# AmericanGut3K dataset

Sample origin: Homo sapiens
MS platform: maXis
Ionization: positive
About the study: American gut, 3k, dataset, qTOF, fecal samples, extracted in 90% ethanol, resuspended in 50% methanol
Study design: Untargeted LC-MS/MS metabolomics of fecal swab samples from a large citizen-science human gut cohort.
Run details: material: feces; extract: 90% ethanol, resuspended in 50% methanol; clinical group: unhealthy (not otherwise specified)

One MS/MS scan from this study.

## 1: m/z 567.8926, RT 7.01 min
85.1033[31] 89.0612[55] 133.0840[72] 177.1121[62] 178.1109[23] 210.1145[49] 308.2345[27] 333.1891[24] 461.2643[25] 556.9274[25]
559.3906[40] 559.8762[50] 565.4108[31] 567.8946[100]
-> No confident formula. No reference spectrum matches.
